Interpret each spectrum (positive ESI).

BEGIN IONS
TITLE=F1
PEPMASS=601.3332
109.0294 7 C6H5O2+
109.1036 4
155.0119 14
173.0176 7
261.0394 7 C13H9O6+
313.1568 6
314.2179 8
317.0562 4
335.0662 7
341.3049 100 C21H41O3+
342.3076 28
343.3070 11
421.2658 4
565.3114 19 C27H50O10P+ loss of 2 H2O
566.3196 7
583.3221 18 C27H52O11P+ loss of H2O
584.3267 9
END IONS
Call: Probably LPI 18:0, C27H53O12P, as [M+H]+. Retention 7.5 min.

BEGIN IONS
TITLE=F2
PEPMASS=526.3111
98.9844 6 H4O4P+
106.0512 10
155.0110 8 C3H8O5P+
173.0207 6 C3H10O6P+
260.0520 6 C6H15NO8P+
267.2697 5 C18H35O+
341.3058 100 C21H41O3+
342.3089 21
343.3047 5
354.3000 17 C21H40NO3+
421.2716 31 C21H42O6P+
422.2751 7
508.3029 14 C24H47NO8P+ loss of H2O
509.3045 6
526.3121 16 C24H49NO9P+ (precursor)
END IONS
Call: Probably LPS 18:0, C24H48NO9P, as [M+H]+. Retention 7.7 min.

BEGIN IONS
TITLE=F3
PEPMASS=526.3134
124.9990 15 C2H6O4P+
173.0223 8
184.0725 100 C5H15NO4P+
185.0744 12
341.3030 54 C21H41O3+
342.3050 10
354.3022 6 C21H40NO3+
421.1855 5
421.2756 19
425.2072 7
443.2119 7
508.3051 8 C24H47NO8P+ loss of H2O
509.2890 8 C24H46O9P+ loss of NH3
523.6013 5
524.3693 40
526.3077 12 C24H49NO9P+ (precursor)
END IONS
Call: Tentatively the lipid LPS 18:0 (C24H48NO9P, [M+H]+). Retention 7.8 min.

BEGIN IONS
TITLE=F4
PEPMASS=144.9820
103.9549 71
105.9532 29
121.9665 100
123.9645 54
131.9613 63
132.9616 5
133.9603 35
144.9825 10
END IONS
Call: Reads as inorganic or metal-containing ion. Retention 8.0 min.

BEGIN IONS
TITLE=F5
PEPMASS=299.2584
95.0844 13 C7H11+
107.0841 10
111.1191 9
123.1180 10
133.1035 11
135.1162 9 C10H15+
137.1317 8 C10H17+
141.1277 44 C9H17O+
142.1323 10
151.1460 12
153.1214 8
165.1290 24
179.1418 16
179.1791 8 C13H23+
185.1587 8
199.1701 8 C12H23O2+
207.1739 15
233.2314 8
235.2404 17 C17H31+ loss of CH2O2 + H2O
245.2251 51 C18H29+ loss of 3 H2O
246.2289 17
253.2533 59 C17H33O+ loss of CH2O2
254.2530 18
263.2381 38 C18H31O+ loss of 2 H2O
264.2390 9
281.2483 49 C18H33O2+ loss of H2O
282.2502 14
299.2570 100 C18H35O3+ (precursor)
END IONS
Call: The ion is C18H35O3+. A better scan would help confirm this. Retention 8.4 min.

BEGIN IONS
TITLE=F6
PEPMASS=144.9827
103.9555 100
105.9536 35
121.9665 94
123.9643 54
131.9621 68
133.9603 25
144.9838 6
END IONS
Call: Reads as inorganic or metal-containing ion. Retention 8.5 min.

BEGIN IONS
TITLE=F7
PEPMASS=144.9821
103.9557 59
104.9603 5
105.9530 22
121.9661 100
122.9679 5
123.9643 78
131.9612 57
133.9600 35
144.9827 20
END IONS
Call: Reads as inorganic or metal-containing ion. Retention 8.5 min.

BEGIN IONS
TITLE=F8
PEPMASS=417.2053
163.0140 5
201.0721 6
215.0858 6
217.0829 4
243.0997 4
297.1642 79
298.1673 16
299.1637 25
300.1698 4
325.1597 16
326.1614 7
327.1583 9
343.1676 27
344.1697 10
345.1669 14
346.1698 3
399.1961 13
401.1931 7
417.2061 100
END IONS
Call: Mass differences fit H2O to 399.1961. Tentative formulas, best first: C19H33N2O6S+ (score 0.30, explains 85%). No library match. Retention 8.6 min.

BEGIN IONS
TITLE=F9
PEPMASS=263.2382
91.0528 5
93.0679 6
95.0863 4 C7H11+
105.0706 5 C8H9+
107.0831 6
109.1019 18 C8H13+
110.1060 5
119.0868 7
121.1024 4
123.1154 7
133.1006 5 C10H13+
137.1360 4
147.1151 8
149.1337 5
151.1483 10 C11H19+
161.1338 13
163.1491 10 C12H19+
165.1639 12 C12H21+ loss of C6H10O
175.1485 7 C13H19+ loss of C5H12O
180.1808 3
189.1643 6 C14H21+ loss of C4H10O
193.1571 10
207.1777 4
219.2083 7
221.1874 5
245.2268 28 C18H29+ loss of H2O
246.2289 6
263.2378 100 C18H31O+ (precursor)
END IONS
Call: The ion is C18H31O+. A better scan would help confirm this. Retention 8.6 min.

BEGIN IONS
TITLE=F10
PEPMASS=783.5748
145.1045 9
175.1471 10 C13H19+
184.0749 12
221.1528 6 C14H21O2+
229.1606 5
229.1975 5
247.1700 5 C16H23O2+
273.1839 7 C18H25O2+
337.2485 8
355.2642 100 C24H35O2+
356.2633 30
357.2779 65 C24H37O2+
358.2813 14
359.2828 8
373.2744 22 C24H37O3+
374.2764 10
375.2926 11
391.3015 7 C28H39O+
711.5308 9 C48H71O4+ loss of H8O4
729.5435 11 C48H73O5+ loss of 3 H2O
730.5476 10
747.5541 10 C48H75O6+ loss of 2 H2O
748.5579 10
765.5768 5
783.5834 5 C48H79O8+ (precursor)
END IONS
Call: Tentatively CC(CCC(=O)O)C1CCC2C3C(O)CC4CC(OC(=O)CCC(C)C5CCC6C7C(O)CC8CC(O)CCC8(C)C7CC(O)C56C)CCC4(C)C3CCC12C or a related isomer (C48H78O8, [M+H]+). Retention 8.7 min.
Candidates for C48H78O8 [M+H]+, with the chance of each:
  CC(CCC(=O)O)C1CCC2C3C(O)CC4CC(OC(=O)CCC(C)C5CCC6C7C(O)CC8CC(O)CCC8(C)C7CC(O)C56C)CCC4(C)C3CCC12C (0.24)
  CC(CCC(=O)OC1CCC2(C)C(C1)CC(O)C1C2CC(O)C2(C)C(C(C)CCC(=O)O)CCC12)C1CCC2C3CCC4CC(O)CCC4(C)C3CC(O)C12C (0.12)
  CC(CCC(=O)OC1CCC2(C)C(C1)CC(O)C1C2CC(O)C2(C)C(C(C)CCC(=O)O)CCC12)C1CCC2C3C(O)CC4CC(O)CCC4(C)C3CCC12C (0.07)
  not listed (0.57)

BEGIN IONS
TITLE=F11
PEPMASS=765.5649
107.0843 9
135.1182 17
147.1151 11
149.1313 10 C11H17+
159.1149 9
181.1245 18
184.0761 11
189.1629 15 C14H21+
195.1422 12
201.1646 17 C15H21+
203.1824 12
213.1639 9 C16H21+
215.1810 12
216.1806 10
247.1701 19 C16H23O2+
275.1974 11
335.1653 16 C22H23O3+
337.2521 10 C24H33O+
355.2638 66 C24H35O2+
356.2682 20
357.2780 100 C24H37O2+
358.2809 37
373.2730 57 C24H37O3+
374.2732 10
711.5318 16 C48H71O4+ loss of 3 H2O
729.5414 32 C48H73O5+ loss of 2 H2O
730.5459 25
747.5522 9 C48H75O6+ loss of H2O
END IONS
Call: Ion formula probably C48H77O7+. Retention 8.7 min.

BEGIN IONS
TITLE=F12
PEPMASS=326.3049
251.2427 7
286.3057 5
287.3112 6
308.2951 15 C20H38NO+ loss of H2O
309.2773 15 C20H37O2+ loss of NH3
326.3057 100 C20H40NO2+ (precursor)
END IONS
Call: The ion is C20H40NO2+. Retention 8.8 min.

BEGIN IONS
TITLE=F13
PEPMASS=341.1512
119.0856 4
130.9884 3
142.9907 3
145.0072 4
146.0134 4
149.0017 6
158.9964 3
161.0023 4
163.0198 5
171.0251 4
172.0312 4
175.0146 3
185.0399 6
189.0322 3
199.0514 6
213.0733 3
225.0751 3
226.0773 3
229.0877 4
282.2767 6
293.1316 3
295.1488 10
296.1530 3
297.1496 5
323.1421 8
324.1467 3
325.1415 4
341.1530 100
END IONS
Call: Ion formula probably C18H26ClO4+. A better scan would help confirm this. Retention 8.9 min.

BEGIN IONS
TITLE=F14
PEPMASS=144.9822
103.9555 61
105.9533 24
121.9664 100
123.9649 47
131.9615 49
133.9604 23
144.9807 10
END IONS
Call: Reads as inorganic or metal-containing ion. Retention 9.1 min.

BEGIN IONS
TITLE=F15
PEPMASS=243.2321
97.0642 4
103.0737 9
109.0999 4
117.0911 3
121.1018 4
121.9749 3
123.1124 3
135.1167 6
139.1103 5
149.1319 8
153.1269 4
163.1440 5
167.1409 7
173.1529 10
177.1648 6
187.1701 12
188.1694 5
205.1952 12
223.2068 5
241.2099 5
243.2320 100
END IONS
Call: The ion is C15H31O2+. A better scan would help confirm this. Retention 9.3 min.

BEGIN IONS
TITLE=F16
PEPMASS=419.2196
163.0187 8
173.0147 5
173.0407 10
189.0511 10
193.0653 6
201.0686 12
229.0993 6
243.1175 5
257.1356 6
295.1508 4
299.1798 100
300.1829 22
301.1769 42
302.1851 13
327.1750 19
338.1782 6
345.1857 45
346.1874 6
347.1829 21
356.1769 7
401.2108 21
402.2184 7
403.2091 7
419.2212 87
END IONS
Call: Mass differences fit H2O to 401.2108. Tentative formulas, best first: C19H35N2O6S+ (score 0.08, explains 88%). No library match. Retention 9.3 min.

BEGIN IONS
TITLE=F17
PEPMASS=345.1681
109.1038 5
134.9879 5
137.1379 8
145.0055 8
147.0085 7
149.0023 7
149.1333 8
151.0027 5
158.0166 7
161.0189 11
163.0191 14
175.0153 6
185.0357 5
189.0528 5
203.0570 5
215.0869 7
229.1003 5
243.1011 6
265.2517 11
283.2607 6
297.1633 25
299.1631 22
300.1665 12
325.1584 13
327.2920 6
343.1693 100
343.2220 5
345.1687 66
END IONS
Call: Mass differences fit CH2O2 to 299.1631, CH4S to 297.1633. Low-mass fragments fit 149.1333 C11H17+. No confident formula. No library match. Retention 9.4 min.

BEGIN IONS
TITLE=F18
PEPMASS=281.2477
95.0847 25 C7H11+
105.0691 20 C8H9+
107.0855 22 C8H11+
109.1007 42 C8H13+
111.1171 13 C8H15+
119.0853 18 C9H11+
121.1003 15 C9H13+
133.1019 18 C10H13+
135.1158 17 C10H15+
137.0958 15 C9H13O+
147.1171 34 C11H15+
149.1320 18 C11H17+
151.1114 15 C10H15O+
161.1328 24
163.1479 24 C12H19+
165.1276 18 C11H17O+
165.1628 17 C12H21+
175.1474 23
179.1437 22 C12H19O+
179.1790 14 C13H23+
189.1645 18
193.1585 28 C13H21O+ loss of C5H12O
207.1739 21 C14H23O+ loss of C4H10O
221.2268 16 C16H29+ loss of C2H4O2
245.2268 92 C18H29+ loss of 2 H2O
246.2305 21
263.2368 100 C18H31O+ loss of H2O
264.2398 19
END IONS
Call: C18H33O2+; most likely C18H32O2 as [M+H]+. No structure assigned. Retention 9.5 min.

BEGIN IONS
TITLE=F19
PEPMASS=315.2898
97.0637 5 C6H9O+
107.0838 5
109.0999 8
111.1163 6 C8H15+
121.1002 19 C9H13+
123.1173 5 C9H15+
125.0949 6
135.1161 16 C10H15+
143.1055 10 C8H15O2+
149.1320 16 C11H17+
151.1474 6 C11H19+
153.1280 11 C10H17O+
155.1409 7
163.1487 10 C12H19+
165.1625 6 C12H21+
167.1427 6 C11H19O+
177.1627 9
181.1920 5
191.1816 9
195.1773 6
209.1895 6
213.1846 6 C13H25O2+
247.2423 100 C18H31+ loss of CH8O3
248.2441 16
265.2526 99 C18H33O+ loss of CH6O2
266.2562 16
297.2780 44 C19H37O2+ loss of H2O
298.2804 21
END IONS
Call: Tentatively methyl 11-hydroxyoctadecanoate, CCCCCCCC(O)CCCCCCCCCC(=O)OC or a related isomer (C19H38O3, [M+H]+). Retention 9.6 min.
Candidates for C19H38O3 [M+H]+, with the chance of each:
  methyl 10-hydroxyoctadecanoate, CCCCCCCCC(O)CCCCCCCCC(=O)OC (0.15)
  methyl 11-hydroxyoctadecanoate, CCCCCCCC(O)CCCCCCCCCC(=O)OC (0.11)
  Methyl 12-hydroxyoctadecanoate, CCCCCCC(O)CCCCCCCCCCC(=O)OC (0.09)
  methyl 13-hydroxyoctadecanoate, CCCCCC(O)CCCCCCCCCCCC(=O)OC (0.09)
  methyl (9R)-9-hydroxyoctadecanoate, CCCCCCCCCC(O)CCCCCCCC(=O)OC (0.09)
  not listed (0.47)

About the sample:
Organism: Homo sapiens
Acquired on: maXis
Study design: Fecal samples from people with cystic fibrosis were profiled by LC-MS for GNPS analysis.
Material: feces
Clinical group: cystic fibrosis
Data set: CF Fecal study
Accession: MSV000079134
